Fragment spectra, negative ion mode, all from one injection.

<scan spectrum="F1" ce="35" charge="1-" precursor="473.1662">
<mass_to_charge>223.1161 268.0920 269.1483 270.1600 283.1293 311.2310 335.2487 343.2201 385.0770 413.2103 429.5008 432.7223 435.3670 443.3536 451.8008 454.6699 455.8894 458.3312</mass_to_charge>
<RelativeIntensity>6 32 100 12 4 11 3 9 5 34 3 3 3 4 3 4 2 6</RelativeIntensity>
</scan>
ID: Tentative composition C21H29O12-. A better scan would help confirm this. Some main peaks are unassigned, so the spectrum may be mixed. RT 52.9 min.

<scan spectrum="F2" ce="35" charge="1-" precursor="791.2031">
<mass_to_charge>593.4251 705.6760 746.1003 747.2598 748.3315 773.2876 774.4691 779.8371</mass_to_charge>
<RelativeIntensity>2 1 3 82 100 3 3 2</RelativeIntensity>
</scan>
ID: Tentative composition C36H39O20-. A better scan would help confirm this. Some main peaks are unassigned, so the spectrum may be mixed. RT 52.4 min.

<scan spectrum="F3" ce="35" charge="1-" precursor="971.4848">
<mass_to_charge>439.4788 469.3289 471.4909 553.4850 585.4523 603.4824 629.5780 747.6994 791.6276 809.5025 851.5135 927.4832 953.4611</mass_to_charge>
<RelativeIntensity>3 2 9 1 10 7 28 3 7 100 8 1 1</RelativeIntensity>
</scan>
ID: Assigned ions: 809.5025 C44H73O13-, 585.4523 C37H61O5-. Tentative composition C48H75O20-. (p = 0.59). RT 53.0 min.

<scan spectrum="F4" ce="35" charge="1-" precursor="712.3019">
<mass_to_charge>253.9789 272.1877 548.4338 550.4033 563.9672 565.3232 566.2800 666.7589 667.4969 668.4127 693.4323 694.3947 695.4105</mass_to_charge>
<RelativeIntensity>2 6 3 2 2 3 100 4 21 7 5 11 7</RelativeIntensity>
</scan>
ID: Formula candidates: C30H50NO18-, score 0.27. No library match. RT 52.4 min.

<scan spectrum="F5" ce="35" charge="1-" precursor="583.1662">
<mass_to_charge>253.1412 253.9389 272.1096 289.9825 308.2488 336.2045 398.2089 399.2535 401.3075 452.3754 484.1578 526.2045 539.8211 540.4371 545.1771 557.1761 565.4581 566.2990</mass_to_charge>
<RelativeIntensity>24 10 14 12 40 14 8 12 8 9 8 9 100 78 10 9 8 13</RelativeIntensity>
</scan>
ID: Tentative composition C26H31O15-. A better scan would help confirm this. Some main peaks are unassigned, so the spectrum may be mixed. RT 53.2 min.

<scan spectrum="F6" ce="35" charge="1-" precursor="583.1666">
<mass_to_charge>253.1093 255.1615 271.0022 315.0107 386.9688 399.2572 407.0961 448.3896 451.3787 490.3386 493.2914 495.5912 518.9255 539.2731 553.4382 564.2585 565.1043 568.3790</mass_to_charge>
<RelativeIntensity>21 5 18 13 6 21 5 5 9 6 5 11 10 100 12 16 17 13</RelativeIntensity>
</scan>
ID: Tentative composition C26H31O15-. A better scan would help confirm this. Some main peaks are unassigned, so the spectrum may be mixed. RT 53.0 min.

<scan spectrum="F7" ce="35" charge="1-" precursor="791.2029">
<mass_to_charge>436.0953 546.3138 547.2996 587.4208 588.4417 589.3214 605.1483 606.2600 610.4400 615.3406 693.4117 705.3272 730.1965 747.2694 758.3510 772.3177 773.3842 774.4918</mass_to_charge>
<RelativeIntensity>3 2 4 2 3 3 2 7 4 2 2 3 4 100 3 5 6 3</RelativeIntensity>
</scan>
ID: Tentative composition C36H39O20-. Some main peaks are unassigned, so the spectrum may be mixed. RT 52.8 min.

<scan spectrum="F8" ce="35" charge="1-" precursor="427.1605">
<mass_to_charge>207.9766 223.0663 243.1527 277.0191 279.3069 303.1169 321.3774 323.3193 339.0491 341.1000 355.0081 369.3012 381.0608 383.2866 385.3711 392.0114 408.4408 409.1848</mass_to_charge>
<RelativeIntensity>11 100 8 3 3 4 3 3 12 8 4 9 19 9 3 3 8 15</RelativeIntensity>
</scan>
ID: Tentative composition C20H27O10-. This ion alone may not settle the call. Some main peaks are unassigned, so the spectrum may be mixed. RT 52.8 min.

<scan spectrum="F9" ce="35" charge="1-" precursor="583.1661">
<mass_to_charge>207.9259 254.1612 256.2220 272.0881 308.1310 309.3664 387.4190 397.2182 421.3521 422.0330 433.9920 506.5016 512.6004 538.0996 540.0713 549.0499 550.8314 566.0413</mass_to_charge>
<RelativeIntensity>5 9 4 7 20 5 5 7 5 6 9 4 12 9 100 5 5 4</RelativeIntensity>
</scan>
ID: Tentative composition C26H31O15-. A better scan would help confirm this. Some main peaks are unassigned, so the spectrum may be mixed. RT 53.2 min.

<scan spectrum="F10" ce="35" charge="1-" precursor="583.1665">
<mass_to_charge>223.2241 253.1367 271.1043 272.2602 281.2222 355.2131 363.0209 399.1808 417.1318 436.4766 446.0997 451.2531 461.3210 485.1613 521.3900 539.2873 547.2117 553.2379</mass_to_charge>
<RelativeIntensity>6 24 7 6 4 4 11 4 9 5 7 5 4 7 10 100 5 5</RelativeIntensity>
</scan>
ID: Tentative composition C26H31O15-. A better scan would help confirm this. Some main peaks are unassigned, so the spectrum may be mixed. RT 53.1 min.

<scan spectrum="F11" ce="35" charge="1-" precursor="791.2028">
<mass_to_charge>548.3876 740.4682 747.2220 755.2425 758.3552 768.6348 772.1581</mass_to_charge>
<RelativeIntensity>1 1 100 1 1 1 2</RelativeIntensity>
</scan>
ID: Tentative composition C36H39O20-. A better scan would help confirm this. RT 52.3 min.

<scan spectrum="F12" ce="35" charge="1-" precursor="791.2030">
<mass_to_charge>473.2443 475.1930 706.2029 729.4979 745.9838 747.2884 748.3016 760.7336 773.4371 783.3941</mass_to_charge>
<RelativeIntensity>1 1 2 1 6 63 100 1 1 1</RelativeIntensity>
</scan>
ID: Tentative composition C36H39O20-. A better scan would help confirm this. Some main peaks are unassigned, so the spectrum may be mixed. RT 52.4 min.

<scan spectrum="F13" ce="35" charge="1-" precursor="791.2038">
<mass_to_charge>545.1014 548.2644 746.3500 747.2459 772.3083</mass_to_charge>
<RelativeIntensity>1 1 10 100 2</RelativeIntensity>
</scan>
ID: Tentative composition C36H39O20-. A better scan would help confirm this. Some main peaks are unassigned, so the spectrum may be mixed. RT 52.3 min.

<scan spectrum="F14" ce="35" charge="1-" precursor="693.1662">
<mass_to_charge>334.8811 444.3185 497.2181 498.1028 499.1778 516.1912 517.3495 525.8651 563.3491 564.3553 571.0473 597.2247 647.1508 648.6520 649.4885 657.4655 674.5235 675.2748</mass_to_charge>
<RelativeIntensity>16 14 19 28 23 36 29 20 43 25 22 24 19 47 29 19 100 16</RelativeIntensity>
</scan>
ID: Tentative composition C31H33O18-. This ion alone may not settle the call. Some main peaks are unassigned, so the spectrum may be mixed. RT 52.5 min.

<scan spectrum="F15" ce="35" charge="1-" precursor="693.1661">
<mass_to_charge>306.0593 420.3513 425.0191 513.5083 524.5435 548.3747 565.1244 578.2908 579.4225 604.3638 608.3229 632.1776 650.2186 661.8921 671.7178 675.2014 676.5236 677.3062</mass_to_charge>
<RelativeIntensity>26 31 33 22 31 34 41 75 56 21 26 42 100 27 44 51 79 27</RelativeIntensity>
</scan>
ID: Tentative composition C31H33O18-. This ion alone may not settle the call. Some main peaks are unassigned, so the spectrum may be mixed. RT 52.1 min.

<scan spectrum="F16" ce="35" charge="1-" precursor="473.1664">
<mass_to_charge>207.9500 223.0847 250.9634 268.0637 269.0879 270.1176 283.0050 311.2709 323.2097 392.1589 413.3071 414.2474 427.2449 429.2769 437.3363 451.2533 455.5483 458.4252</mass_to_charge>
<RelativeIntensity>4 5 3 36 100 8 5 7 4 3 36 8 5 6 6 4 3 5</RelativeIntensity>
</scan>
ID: Tentative composition C21H29O12-. A better scan would help confirm this. (p = 0.83). RT 52.8 min.

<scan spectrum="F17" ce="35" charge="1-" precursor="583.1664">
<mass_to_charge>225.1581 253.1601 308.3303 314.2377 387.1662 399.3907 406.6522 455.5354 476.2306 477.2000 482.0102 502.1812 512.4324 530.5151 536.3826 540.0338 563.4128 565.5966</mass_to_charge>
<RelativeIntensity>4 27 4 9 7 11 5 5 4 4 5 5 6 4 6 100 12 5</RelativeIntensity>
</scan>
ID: Tentative composition C26H31O15-. A better scan would help confirm this. Some main peaks are unassigned, so the spectrum may be mixed. RT 53.1 min.

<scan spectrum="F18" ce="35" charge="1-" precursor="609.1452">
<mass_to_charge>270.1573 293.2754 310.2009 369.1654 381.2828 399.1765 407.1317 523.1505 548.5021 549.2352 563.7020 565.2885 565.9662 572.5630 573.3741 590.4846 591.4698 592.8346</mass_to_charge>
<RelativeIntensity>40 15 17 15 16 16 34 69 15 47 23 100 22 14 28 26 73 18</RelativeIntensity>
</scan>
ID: Tentative composition C27H29O16-. Some main peaks are unassigned, so the spectrum may be mixed. RT 52.9 min.

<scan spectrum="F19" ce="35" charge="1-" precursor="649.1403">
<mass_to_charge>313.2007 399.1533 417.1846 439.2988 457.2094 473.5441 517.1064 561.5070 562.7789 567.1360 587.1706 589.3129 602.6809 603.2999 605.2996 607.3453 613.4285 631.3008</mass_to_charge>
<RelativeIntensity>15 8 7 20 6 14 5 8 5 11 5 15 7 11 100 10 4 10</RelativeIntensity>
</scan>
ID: Tentative composition C29H29O17-. Some main peaks are unassigned, so the spectrum may be mixed. RT 53.2 min.

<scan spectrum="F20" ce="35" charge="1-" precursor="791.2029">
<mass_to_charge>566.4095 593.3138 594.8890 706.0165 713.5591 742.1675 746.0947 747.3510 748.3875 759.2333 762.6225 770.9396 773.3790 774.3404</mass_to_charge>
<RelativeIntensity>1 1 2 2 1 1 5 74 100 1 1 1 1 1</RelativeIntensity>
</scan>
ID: Tentative composition C36H39O20-. A better scan would help confirm this. Some main peaks are unassigned, so the spectrum may be mixed. RT 52.5 min.

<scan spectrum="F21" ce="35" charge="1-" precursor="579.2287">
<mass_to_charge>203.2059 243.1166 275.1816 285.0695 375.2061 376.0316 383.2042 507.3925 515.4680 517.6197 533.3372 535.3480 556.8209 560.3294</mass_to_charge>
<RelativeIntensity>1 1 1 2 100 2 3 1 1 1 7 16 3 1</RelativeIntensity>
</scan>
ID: Formula candidates: C32H33F2N2O6-, score 0.98. If right, neutral C32H34F2N2O6, [M-H]-. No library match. RT 51.9 min.

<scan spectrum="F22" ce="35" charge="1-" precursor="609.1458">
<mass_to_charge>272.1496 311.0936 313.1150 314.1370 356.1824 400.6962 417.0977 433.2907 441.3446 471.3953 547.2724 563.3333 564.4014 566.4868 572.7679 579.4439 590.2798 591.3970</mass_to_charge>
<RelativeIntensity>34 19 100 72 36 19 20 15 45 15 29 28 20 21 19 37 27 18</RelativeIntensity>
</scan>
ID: Fragments: 417.0977 C24H17O7-, 313.1150 C11H21O10-, 311.0936 C18H15O5-. Composition C27H29O16-; not identified further. Some main peaks are unassigned, so the spectrum may be mixed. RT 52.7 min.

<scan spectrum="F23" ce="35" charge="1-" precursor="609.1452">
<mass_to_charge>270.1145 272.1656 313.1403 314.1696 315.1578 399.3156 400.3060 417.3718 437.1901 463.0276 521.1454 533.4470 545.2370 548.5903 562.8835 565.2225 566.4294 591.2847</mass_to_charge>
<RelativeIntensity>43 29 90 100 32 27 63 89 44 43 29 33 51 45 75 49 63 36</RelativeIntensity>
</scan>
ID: Composition C27H29O16-; not identified further. A better scan would help confirm this. Some main peaks are unassigned, so the spectrum may be mixed. RT 52.1 min.

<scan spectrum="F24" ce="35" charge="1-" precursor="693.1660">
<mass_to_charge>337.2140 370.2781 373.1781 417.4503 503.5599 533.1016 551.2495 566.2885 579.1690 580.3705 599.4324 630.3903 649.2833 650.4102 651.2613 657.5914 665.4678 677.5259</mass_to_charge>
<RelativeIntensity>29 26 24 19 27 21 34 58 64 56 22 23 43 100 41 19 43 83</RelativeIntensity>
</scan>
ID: Tentative composition C31H33O18-. This ion alone may not settle the call. Some main peaks are unassigned, so the spectrum may be mixed. RT 52.2 min.

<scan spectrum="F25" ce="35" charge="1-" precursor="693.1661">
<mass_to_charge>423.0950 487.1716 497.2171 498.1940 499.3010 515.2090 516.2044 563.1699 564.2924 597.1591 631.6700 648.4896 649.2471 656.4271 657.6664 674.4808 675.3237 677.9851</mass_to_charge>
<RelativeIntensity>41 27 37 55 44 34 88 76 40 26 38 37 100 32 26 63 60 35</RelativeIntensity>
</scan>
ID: Tentative composition C31H33O18-. This ion alone may not settle the call. Some main peaks are unassigned, so the spectrum may be mixed. RT 52.4 min.

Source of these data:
Listed for the study as a whole: Petroselinum crispum, blank sample
Acquired on: LTQ-FT (Thermo Fisher Scientific)
Sample metadata: organism: Petroselinum crispum; tissue: root; treatment: cultivation shelf grown, 34S labeled; cultivar: Paramount
Dataset: LC-MS analysis of parsley
